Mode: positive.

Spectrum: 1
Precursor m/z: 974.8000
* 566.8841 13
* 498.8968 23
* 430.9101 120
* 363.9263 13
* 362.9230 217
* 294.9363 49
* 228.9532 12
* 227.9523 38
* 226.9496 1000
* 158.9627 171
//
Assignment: Likely salt cluster ion: C14H10O24F6Na13+. Estimated probability 0.88. Eluted at 2.6 min.

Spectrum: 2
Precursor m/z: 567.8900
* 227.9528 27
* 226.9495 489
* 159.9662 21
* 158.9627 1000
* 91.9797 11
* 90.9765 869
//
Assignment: Likely inorganic or metal-containing ion. Estimated probability 0.80. Eluted at 2.7 min.

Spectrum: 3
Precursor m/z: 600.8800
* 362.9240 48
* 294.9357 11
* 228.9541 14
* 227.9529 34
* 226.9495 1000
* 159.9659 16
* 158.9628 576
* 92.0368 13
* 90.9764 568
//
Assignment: Likely inorganic or metal-containing ion. Estimated probability 0.80. Eluted at 2.7 min.

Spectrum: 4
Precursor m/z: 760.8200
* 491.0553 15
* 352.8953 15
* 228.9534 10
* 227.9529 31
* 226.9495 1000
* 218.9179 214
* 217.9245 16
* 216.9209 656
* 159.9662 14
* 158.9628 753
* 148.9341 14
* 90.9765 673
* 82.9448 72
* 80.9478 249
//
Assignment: Likely salt cluster ion: C10H10O20ClNa12+. Estimated probability 0.89. Eluted at 2.7 min.

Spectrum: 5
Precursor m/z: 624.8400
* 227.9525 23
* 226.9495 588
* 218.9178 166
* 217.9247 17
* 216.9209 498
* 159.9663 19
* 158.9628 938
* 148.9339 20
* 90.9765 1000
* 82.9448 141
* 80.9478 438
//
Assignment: Likely inorganic or metal-containing ion. Estimated probability 0.80. Eluted at 2.7 min.

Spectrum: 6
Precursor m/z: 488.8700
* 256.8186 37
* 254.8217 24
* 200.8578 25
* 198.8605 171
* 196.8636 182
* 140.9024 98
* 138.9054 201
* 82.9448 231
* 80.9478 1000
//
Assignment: Likely inorganic or metal-containing ion. Estimated probability 0.80. Eluted at 2.7 min.

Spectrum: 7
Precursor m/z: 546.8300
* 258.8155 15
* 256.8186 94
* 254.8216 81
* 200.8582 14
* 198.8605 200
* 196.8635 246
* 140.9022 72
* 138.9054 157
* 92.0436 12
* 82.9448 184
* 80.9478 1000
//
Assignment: Likely inorganic or metal-containing ion. Estimated probability 0.80. Eluted at 2.7 min.

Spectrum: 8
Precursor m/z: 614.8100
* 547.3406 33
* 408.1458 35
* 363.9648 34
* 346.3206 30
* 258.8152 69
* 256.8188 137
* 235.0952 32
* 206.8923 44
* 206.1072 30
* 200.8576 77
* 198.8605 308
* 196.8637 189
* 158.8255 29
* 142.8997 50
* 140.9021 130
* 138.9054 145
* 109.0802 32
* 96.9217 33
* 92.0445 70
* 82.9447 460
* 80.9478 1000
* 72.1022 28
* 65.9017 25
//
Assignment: Likely inorganic or metal-containing ion. Estimated probability 0.80. Eluted at 2.7 min.

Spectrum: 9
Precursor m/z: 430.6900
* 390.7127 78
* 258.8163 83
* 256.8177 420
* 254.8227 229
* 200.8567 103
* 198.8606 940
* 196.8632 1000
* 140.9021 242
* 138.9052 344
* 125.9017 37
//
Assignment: Likely inorganic or metal-containing ion. Estimated probability 0.80. Eluted at 2.8 min.

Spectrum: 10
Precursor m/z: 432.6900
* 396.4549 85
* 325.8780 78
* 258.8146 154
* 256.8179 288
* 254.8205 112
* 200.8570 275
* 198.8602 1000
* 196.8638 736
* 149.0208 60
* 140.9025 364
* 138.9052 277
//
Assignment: Likely inorganic or metal-containing ion. Estimated probability 0.80. Eluted at 2.8 min.

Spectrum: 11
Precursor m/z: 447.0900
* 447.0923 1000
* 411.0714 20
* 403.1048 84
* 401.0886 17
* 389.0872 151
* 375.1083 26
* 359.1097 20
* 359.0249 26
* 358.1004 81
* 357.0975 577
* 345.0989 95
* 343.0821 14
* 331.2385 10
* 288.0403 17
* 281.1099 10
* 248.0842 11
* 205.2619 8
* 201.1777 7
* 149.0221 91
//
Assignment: Formula candidates: C19H21ClN2NaO7+, score 0.12. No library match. Eluted at 2.8 min.

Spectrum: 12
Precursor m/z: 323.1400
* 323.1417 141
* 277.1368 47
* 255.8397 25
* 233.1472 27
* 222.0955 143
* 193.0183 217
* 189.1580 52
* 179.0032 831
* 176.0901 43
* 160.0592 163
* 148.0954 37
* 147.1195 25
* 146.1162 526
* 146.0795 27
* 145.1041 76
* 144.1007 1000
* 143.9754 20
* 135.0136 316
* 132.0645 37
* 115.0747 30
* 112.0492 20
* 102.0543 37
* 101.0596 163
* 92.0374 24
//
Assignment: Formula candidates: C16H23N2O3S+, score 0.90. Top candidate: [M+H]+ of C16H22N2O3S. If C16H23N2O3S+: peaks explained: 146.1162 C7H16NO2+, 144.1007 C7H14NO2+, 101.0596 C5H9O2+. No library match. Eluted at 2.9 min.

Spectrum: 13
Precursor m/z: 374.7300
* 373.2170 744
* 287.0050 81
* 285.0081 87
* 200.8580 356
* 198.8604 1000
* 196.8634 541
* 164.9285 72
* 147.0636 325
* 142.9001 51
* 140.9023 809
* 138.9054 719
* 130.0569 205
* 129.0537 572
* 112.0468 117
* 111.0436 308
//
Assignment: Likely inorganic or metal-containing ion. This scan alone may not settle the call. Estimated probability 0.51. Eluted at 3.0 min.

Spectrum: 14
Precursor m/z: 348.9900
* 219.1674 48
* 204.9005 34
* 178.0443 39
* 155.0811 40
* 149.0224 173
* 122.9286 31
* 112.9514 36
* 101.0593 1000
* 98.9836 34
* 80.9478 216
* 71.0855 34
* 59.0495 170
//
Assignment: Small ions: 101.0593 C5H9O2+, 59.0495 C3H7O+. Formula: undetermined. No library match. Eluted at 3.1 min.

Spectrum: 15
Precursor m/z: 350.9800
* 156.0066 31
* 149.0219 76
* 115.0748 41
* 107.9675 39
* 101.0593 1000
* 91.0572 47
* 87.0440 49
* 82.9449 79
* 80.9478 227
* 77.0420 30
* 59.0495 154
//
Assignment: Small ions: 101.0593 C5H9O2+, 59.0495 C3H7O+. Formula candidates: C10H12BrN2O7+, score 0.11. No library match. Eluted at 3.1 min.

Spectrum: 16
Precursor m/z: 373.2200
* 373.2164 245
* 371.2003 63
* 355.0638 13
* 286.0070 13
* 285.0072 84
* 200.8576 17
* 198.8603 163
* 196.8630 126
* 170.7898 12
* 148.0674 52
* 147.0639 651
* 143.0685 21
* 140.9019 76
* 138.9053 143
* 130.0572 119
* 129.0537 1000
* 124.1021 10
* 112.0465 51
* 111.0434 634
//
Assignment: Small ions: 111.0434 C6H7O2+. Formula candidates: C19H33O7+, score 0.40. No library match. Eluted at 3.1 min.

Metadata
Source: Theonella swinhoei
Mass spectrometer: Q Exactive
Study design: Extracts of whole Theonella swinhoei (yellow chemotype) sponge were compared with two Entotheonella-enriched cell fractions obtained by differential centrifugation. The aim is to link the sponge's polyketides and modified peptides to the Entotheonella symbiont.
Sample: strain: yellow chemotype
Project: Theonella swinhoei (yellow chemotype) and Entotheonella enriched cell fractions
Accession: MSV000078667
